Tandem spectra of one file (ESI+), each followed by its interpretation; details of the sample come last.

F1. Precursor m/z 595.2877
335.2579 -- 100 = C21H35O3+, 67.0551 -- 28 = C5H7+, 81.0705 -- 26 = C6H9+, 95.0861 -- 20 = C7H11+, 93.0705 -- 16 = C7H9+, 79.0549 -- 14 = C6H7+, 98.9846 -- 12 = H4O4P+, 109.1015 -- 8 = C8H13+, 107.0860 -- 8 = C8H11+, 91.0546 -- 8 = C7H7+
A weak lead: LPI 18:3, C27H47O12P, [M+H]+. CE 27.5.

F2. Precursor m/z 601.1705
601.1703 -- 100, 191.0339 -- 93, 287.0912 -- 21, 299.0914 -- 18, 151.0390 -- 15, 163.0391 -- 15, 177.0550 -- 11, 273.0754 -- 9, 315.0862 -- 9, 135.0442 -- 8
Candidate ion formulas, none certain: C33H29O11+ 0.75. If right, neutral C33H28O11, [M+H]+. Assuming C33H29O11+: peaks explained: 315.0862 C17H15O6+, 299.0914 C17H15O5+, 287.0912 C16H15O5+, 273.0754 C15H13O5+, 191.0339 C10H7O4+, 177.0550 C10H9O3+, 163.0391 C9H7O3+, 151.0390 C8H7O3+, 135.0442 C8H7O2+. CE 27.5.

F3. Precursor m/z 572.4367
89.0603 -- 100 = C4H9O2+, 133.0860 -- 58 = C6H13O3+, 57.0707 -- 30 = C4H9+, 71.0863 -- 28 = C5H11+, 85.1018 -- 28 = C6H13+, 177.1121 -- 26 = C8H17O4+, 229.2162 -- 15 = C14H29O2+, 555.4107 -- 15 = C28H59O10+ (NH3 lost), 273.2424 -- 10 = C16H33O3+, 73.0656 -- 10 = C4H9O+
Tentatively CCCCCCCCCCOCCOCCOCCOCCOCCOCCOCCOCCOCCO or a related isomer (C28H58O10, [M+NH4]+). Likely class: Organooxygen compounds. CE 27.5.
Ranked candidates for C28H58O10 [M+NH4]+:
- CCCCCCCCCCOCCOCCOCCOCCOCCOCCOCCOCCOCCO (53%)
- CC(C)CCCCCCCOCCOCCOCCOCCOCCOCCOCCOCCOCCO (4%)
- none of these (43%)

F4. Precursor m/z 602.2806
167.0703 -- 100 = C9H11O3+, 405.1906 -- 31 = C22H29O7+, 193.0860 -- 15 = C11H13O3+, 387.1800 -- 14, 355.1537 -- 13, 163.0753 -- 11 = C10H11O2+, 107.0495 -- 6 = C7H7O+, 131.0492 -- 6 = C9H7O+, 161.0596 -- 6 = C10H9O2+, 133.0648 -- 4 = C9H9O+
Tentatively COc1cc(CC(CO)C(COC2OC(CO)C(O)C(O)C2O)Cc2cc(OC)c(O)c(OC)c2)cc(OC)c1O or a related isomer (C28H40O13, [M+NH4]+). Likely class: Lignan glycosides. CE 27.5.
Ranked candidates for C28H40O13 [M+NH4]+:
- COc1cc(CC(CO)C(COC2OC(CO)C(O)C(O)C2O)Cc2cc(OC)c(O)c(OC)c2)cc(OC)c1O (23%)
- COCC(Cc1cc(OC)c(O)c(OC)c1)C(COC1OC(CO)C(O)C(O)C1O)Cc1cc(O)c(O)c(OC)c1 (4%)
- COc1cc(CC(CO)C(CO)Cc2cc(OC)c(OC3OC(CO)C(O)C(O)C3O)c(OC)c2)cc(OC)c1O (3%)
- none of these (70%)

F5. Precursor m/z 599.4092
221.1535 -- 100 = C14H21O2+, 599.4092 -- 82 = C40H55O4+ precursor, 165.0911 -- 55 = C10H13O2+, 119.0857 -- 27 = C9H11+, 147.0804 -- 26 = C10H11O+, 105.0702 -- 24 = C8H9+, 93.0704 -- 20 = C7H9+, 203.1430 -- 18 = C14H19O+, 157.1012 -- 17 = C12H13+, 247.1694 -- 16 = C16H23O2+
Ion formula probably C40H55O4+. CE 27.5.

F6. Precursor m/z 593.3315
207.1379 -- 100 = C13H19O2+, 189.1274 -- 69 = C13H17O+, 147.1168 -- 61 = C11H15+, 123.1170 -- 58 = C9H15+, 351.1802 -- 57 = C19H27O6+, 85.0290 -- 48 = C4H5O2+, 119.0858 -- 43 = C9H11+, 105.0703 -- 33 = C8H9+, 333.1691 -- 31 = C19H25O5+, 225.1482 -- 29 = C13H21O3+
Ion formula probably C32H49O10+. CE 27.5.

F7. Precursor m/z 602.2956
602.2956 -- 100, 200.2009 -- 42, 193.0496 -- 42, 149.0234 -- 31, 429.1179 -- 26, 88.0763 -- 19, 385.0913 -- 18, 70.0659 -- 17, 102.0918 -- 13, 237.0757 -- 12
Candidate ion formulas, none certain: C32H44NO10+ 0.68. Assuming C32H44NO10+: assigned ions: 429.1179 C22H21O9+, 385.0913 C20H17O8+, 237.0757 C12H13O5+, 200.2009 C12H26NO+, 193.0496 C10H9O4+, 149.0234 C8H5O3+. CE 27.5.

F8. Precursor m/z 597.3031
337.2734 -- 100 = C21H37O3+, 81.0705 -- 25 = C6H9+, 67.0550 -- 25 = C5H7+, 95.0860 -- 16 = C7H11+, 69.0706 -- 13 = C5H9+, 55.0551 -- 11 = C4H7+, 98.9846 -- 10 = H4O4P+, 93.0704 -- 7 = C7H9+, 109.1015 -- 7 = C8H13+, 83.0861 -- 7 = C6H11+
A weak lead: LPI 18:2, C27H49O12P, [M+H]+. CE 27.5.

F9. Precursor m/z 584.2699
249.1121 -- 100 = C14H17O4+, 159.0804 -- 9 = C11H11O+, 85.0290 -- 9 = C4H5O2+, 233.1170 -- 9 = C14H17O3+, 71.0499 -- 8 = C4H7O+, 187.0753 -- 8 = C12H11O2+, 251.1276 -- 6 = C14H19O4+, 267.1227 -- 5 = C14H19O5+, 189.0909 -- 5 = C12H13O2+, 131.0855 -- 4 = C10H11+
Tentatively COc1cc(C2c3c(cc(OC)c(O)c3OC)CC(CO)C2COC2OC(C)C(O)C(O)C2O)cc(OC)c1O or a related isomer (C28H38O12, [M+NH4]+). Likely class: Lignan glycosides. CE 27.5.
Ranked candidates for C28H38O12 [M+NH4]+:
- COc1cc(C2c3c(cc(OC)c(O)c3OC)CC(CO)C2COC2OC(C)C(O)C(O)C2O)cc(OC)c1O (14%)
- COc1cc(C2c3c(cc(OC)c(O)c3OC)CC(COC3OC(C)C(O)C(O)C3O)C2CO)cc(OC)c1O (10%)
- none of these (76%)

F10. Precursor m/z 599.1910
489.1546 -- 100 = C28H25O8+, 167.0704 -- 47 = C9H11O3+, 599.1839 -- 36, 299.0914 -- 30 = C17H15O5+, 445.1291 -- 25 = C26H21O7+, 107.0495 -- 20 = C7H7O+, 139.0753 -- 20 = C8H11O2+, 123.0444 -- 17 = C7H7O2+, 124.0521 -- 14 = C7H8O2+•, 79.0549 -- 10 = C6H7+
Ion formula probably C34H31O10+. CE 27.5.

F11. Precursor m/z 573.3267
81.0705 -- 100 = C6H9+, 95.0860 -- 89 = C7H11+, 85.0290 -- 63 = C4H5O2+, 109.1015 -- 56 = C8H13+, 93.0704 -- 50 = C7H9+, 127.0391 -- 47 = C6H7O3+, 107.0859 -- 46 = C8H11+, 289.2522 -- 46 = C20H33O+, 67.0550 -- 36 = C5H7+, 121.1014 -- 36 = C9H13+
C29H49O11+; most likely C29H48O11 as [M+H]+. No structure assigned. CE 27.5.

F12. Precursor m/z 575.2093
575.2095 -- 100 = C27H36NaO12+ precursor, 413.1557 -- 5, 412.1492 -- 3 = C21H25NaO7+•, 85.0290 -- 1 = C4H5O2+, 159.0417 -- 1 = C8H8NaO2+, 137.0598 -- 1 = C8H9O2+, 145.1010 -- 1 = C11H13+, 397.1258 -- 1 = C20H22NaO7+, 97.0288 -- 1 = C5H5O2+, 142.0863 -- 1
C27H36NaO12+; most likely C27H36O12 as [M+Na]+. No structure assigned. Likely class: Lignan glycosides. CE 27.5.

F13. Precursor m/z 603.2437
319.0812 -- 100 = C16H15O7+, 139.0390 -- 49 = C7H7O3+, 151.0390 -- 35 = C8H7O3+, 301.0705 -- 22 = C16H13O6+, 163.0389 -- 16 = C9H7O3+, 85.0291 -- 13 = C4H5O2+, 169.0498 -- 12 = C8H9O4+, 481.1338 -- 11 = C22H25O12+, 273.1486 -- 7 = C17H21O3+, 69.0343 -- 7 = C4H5O+
Ion formula probably C31H39O12+. CE 27.5.

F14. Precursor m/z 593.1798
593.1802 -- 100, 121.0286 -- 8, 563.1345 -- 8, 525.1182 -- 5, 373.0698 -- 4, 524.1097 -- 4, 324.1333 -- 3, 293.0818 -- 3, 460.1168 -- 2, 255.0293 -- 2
Losses from the precursor: C5H8 to 525.1182. CE 27.5.

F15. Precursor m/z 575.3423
85.0290 -- 100 = C4H5O2+, 127.0391 -- 68 = C6H7O3+, 105.0186 -- 63 = C3H5O4+, 87.0083 -- 46 = C3H3O3+, 97.0289 -- 41 = C5H5O2+, 69.0343 -- 41 = C4H5O+, 95.0860 -- 39 = C7H11+, 81.0705 -- 38 = C6H9+, 145.0495 -- 29 = C6H9O4+, 109.0288 -- 28 = C6H5O2+
C29H51O11+; most likely C29H50O11 as [M+H]+. No structure assigned. CE 27.5.

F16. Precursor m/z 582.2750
240.1594 -- 100 = C13H22NO3+, 222.1488 -- 56 = C13H20NO2+, 178.1225 -- 41 = C11H16NO+, 85.0290 -- 32 = C4H5O2+, 402.2125 -- 29 = C19H32NO8+, 95.0860 -- 29 = C7H11+, 71.0499 -- 29 = C4H7O+, 192.1382 -- 26 = C12H18NO+, 82.0657 -- 23 = C5H8N+, 204.1384 -- 18 = C13H18NO+
C25H44NO14+; most likely C25H43NO14 as [M+H]+. No structure assigned. CE 27.5.

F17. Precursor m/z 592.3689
69.0342 -- 100 = C4H5O+, 81.0705 -- 64 = C6H9+, 67.0550 -- 54 = C5H7+, 95.0860 -- 53 = C7H11+, 117.0549 -- 53 = C5H9O3+, 261.2216 -- 50 = C18H29O+, 99.0445 -- 42 = C5H7O2+, 279.2309 -- 41, 93.0703 -- 39 = C7H9+, 395.2795 -- 37 = C23H39O5+
Ion formula probably C29H54NO11+. CE 27.5.

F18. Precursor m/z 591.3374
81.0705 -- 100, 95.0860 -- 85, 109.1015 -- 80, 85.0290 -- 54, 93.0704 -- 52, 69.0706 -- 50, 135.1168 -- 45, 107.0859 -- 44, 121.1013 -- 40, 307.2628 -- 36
Candidate ion formulas, none certain: C29H51O12+ 0.65. If right, neutral C29H50O12, [M+H]+. Assuming C29H51O12+: main product ions: 307.2628 C20H35O2+, 135.1168 C10H15+, 121.1013 C9H13+, 109.1015 C8H13+, 107.0859 C8H11+, 95.0860 C7H11+, 93.0704 C7H9+, 85.0290 C4H5O2+, 81.0705 C6H9+, 69.0706 C5H9+. CE 27.5.

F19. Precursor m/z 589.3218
69.0707 -- 100 = C5H9+, 133.1012 -- 74 = C10H13+, 85.0290 -- 55 = C4H5O2+, 121.1014 -- 47 = C9H13+, 93.0704 -- 36 = C7H9+, 127.0391 -- 35 = C6H7O3+, 105.0702 -- 34 = C8H9+, 81.0706 -- 33 = C6H9+, 111.1171 -- 31 = C8H15+, 69.0342 -- 29 = C4H5O+
C29H49O12+; most likely C29H48O12 as [M+H]+. No structure assigned. CE 27.5.

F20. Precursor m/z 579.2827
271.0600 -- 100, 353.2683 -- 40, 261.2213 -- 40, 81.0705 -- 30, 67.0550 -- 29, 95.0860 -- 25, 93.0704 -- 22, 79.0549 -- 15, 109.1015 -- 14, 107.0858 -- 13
Candidate ion formulas, none certain: C27H47O11S+ 0.72. If right, neutral C27H46O11S, [M+H]+. Assuming C27H47O11S+: main product ions: 353.2683 C21H37O4+, 271.0600 C15H11O5+, 261.2213 C18H29O+, 109.1015 C8H13+, 107.0858 C8H11+, 95.0860 C7H11+, 93.0704 C7H9+, 81.0705 C6H9+, 79.0549 C6H7+, 67.0550 C5H7+. CE 27.5.

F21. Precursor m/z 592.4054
140.1070 -- 100 = C8H14NO+, 412.3422 -- 75 = C24H46NO4+, 128.1072 -- 35 = C7H14NO+, 122.0967 -- 33 = C8H12N+, 123.0807 -- 25 = C8H11O+, 93.0704 -- 20 = C7H9+, 394.3318 -- 20 = C24H44NO3+, 95.0861 -- 19 = C7H11+, 94.0657 -- 18 = C6H8N+, 111.0808 -- 14 = C7H11O+
Probably HexCer 24:1;O4, C30H57NO10, as [M+H]+. CE 27.5.

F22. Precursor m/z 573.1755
151.0389 -- 100 = C8H7O3+, 287.0914 -- 49 = C16H15O5+, 139.0390 -- 37 = C7H7O3+, 93.0704 -- 29 = C7H9+, 153.0546 -- 19 = C8H9O3+, 437.1232 -- 19 = C24H21O8+, 123.0442 -- 16 = C7H7O2+, 95.0860 -- 15 = C7H11+, 69.0706 -- 15 = C5H9+, 81.0705 -- 14 = C6H9+
Ion formula probably C32H29O10+. CE 27.5.

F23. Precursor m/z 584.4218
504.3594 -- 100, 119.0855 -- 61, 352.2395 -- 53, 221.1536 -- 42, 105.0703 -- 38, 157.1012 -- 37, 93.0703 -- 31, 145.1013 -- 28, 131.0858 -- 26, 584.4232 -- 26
Low-mass fragments fit 157.1012 C12H13+, 145.1013 C11H13+, 131.0858 C10H11+, 119.0855 C9H11+, 105.0703 C8H9+, 93.0703 C7H9+. CE 27.5.

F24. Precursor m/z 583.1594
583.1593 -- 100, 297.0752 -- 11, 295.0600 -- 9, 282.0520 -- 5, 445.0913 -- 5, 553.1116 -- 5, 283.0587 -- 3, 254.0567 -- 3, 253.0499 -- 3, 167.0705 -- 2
Candidate ion formulas, none certain: C25H31N2O12S+ 0.53. Assuming C25H31N2O12S+: assigned ions: 553.1116 C23H25N2O12S+, 445.0913 C17H21N2O10S+, 283.0587 C20H11S+, 167.0705 C9H11O3+. CE 27.5.

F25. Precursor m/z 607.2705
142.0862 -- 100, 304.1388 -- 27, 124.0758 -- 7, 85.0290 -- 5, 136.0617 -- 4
Low-mass fragments fit 142.0862 C7H12NO2+, 124.0758 C7H10NO+. Candidate ion formulas, none certain: C26H43N2O14+ 0.46. CE 27.5.

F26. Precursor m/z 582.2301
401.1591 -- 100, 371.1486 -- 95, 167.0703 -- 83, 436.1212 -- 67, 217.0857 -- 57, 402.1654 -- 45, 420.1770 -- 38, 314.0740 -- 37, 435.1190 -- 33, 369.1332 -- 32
Losses from the precursor: C6H10O5 to 420.1770. CE 27.5.

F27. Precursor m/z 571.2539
137.0597 -- 100 = C8H9O2+, 167.0704 -- 29 = C9H11O3+, 175.0754 -- 21 = C11H11O2+, 351.1591 -- 12 = C22H23O4+, 161.0597 -- 11 = C10H9O2+, 369.1697 -- 11 = C22H25O5+, 163.0753 -- 11 = C10H11O2+, 181.0860 -- 11 = C10H13O3+, 189.0910 -- 9 = C12H13O2+, 381.1697 -- 9 = C23H25O5+
Ion formula probably C31H39O10+. CE 27.5.

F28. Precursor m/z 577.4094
81.0705 -- 100 = C6H9+, 527.3735 -- 87 = C33H51O5+ (CH6O2 lost), 67.0550 -- 81 = C5H7+, 545.3832 -- 65 = C33H53O6+ (CH4O lost), 95.0860 -- 64 = C7H11+, 93.0704 -- 60 = C7H9+, 79.0549 -- 58 = C6H7+, 105.0703 -- 57 = C8H9+, 91.0547 -- 49 = C7H7+, 107.0859 -- 42 = C8H11+
C34H57O7+; most likely C34H56O7 as [M+H]+. No structure assigned. CE 27.5.

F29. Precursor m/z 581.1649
295.0600 -- 100 = C17H11O5+, 427.1024 -- 65 = C22H19O9+, 325.0704 -- 45 = C18H13O6+, 445.1130 -- 26 = C22H21O10+, 409.0917 -- 24 = C22H17O8+, 349.0706 -- 23 = C20H13O6+, 391.0809 -- 16 = C22H15O7+, 321.0758 -- 14 = C19H13O5+, 379.0810 -- 13 = C21H15O7+, 195.0289 -- 13 = C9H7O5+
C30H29O12+; most likely C30H28O12 as [M+H]+. No structure assigned. CE 27.5.

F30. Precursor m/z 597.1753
597.1754 -- 100 = C34H29O10+ precursor, 443.1130 -- 17 = C26H19O7+, 427.0811 -- 7 = C25H15O7+, 428.0887 -- 6 = C25H16O7+•, 567.1277 -- 5 = C32H23O10+ (C2H6 lost), 431.1122 -- 3 = C25H19O7+, 410.0765 -- 3, 299.0911 -- 2 = C17H15O5+, 387.0876 -- 2 = C23H15O6+, 385.0687 -- 2
C34H29O10+; most likely C34H28O10 as [M+H]+. No structure assigned. Likely class: Diarylheptanoids. CE 27.5.

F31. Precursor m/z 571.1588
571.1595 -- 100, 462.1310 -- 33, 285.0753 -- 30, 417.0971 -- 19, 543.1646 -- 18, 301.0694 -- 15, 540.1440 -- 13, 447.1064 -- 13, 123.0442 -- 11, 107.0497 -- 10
Losses from the precursor: CO to 543.1646. Low-mass fragments fit 123.0442 C7H7O2+, 107.0497 C7H7O+. CE 27.5.

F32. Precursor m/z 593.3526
95.0860 -- 100 = C7H11+, 81.0705 -- 95 = C6H9+, 85.0290 -- 67 = C4H5O2+, 109.1015 -- 53 = C8H13+, 127.0391 -- 51 = C6H7O3+, 93.0703 -- 44 = C7H9+, 69.0707 -- 43 = C5H9+, 107.0859 -- 38 = C8H11+, 105.0186 -- 38 = C3H5O4+, 67.0550 -- 37 = C5H7+
C29H53O12+; most likely C29H52O12 as [M+H]+. No structure assigned. CE 27.5.

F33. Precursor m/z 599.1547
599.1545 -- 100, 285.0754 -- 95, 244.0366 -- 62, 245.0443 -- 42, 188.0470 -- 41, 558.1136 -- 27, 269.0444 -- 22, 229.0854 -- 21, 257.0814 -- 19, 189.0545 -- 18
Candidate ion formulas, none certain: C25H31N2O13S+ 0.09. CE 27.5.

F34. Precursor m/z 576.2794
137.0597 -- 100 = C8H9O2+, 271.0599 -- 31 = C15H11O5+, 163.0754 -- 15 = C10H11O2+, 151.0753 -- 14 = C9H11O2+, 175.0754 -- 11 = C11H11O2+, 351.1591 -- 10 = C22H23O4+, 287.1279 -- 10 = C17H19O4+, 131.0492 -- 9 = C9H7O+, 161.0601 -- 9 = C10H9O2+, 493.2220 -- 8 = C29H33O7+ (CH9NO3 lost)
Tentatively COc1cc(CC(CO)C(CO)Cc2ccc(OC(CO)C(O)c3ccc(O)c(OC)c3)c(OC)c2)ccc1O or a related isomer (C30H38O10, [M+NH4]+). Likely class: Dibenzylbutane lignans. CE 27.5.
Ranked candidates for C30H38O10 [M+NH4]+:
- COc1cc(CC(CO)C(CO)Cc2ccc(OC(CO)C(O)c3ccc(O)c(OC)c3)c(OC)c2)ccc1O (33%)
- none of these (67%)

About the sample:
Organism listed for the study: Lespedeza thunbergii subsp. Formosa
MS platform: Q Exactive
Dataset: Reference metabolome of Lespedeza thunbergii subsp. Formosa, several tissues, redundant spectra removed
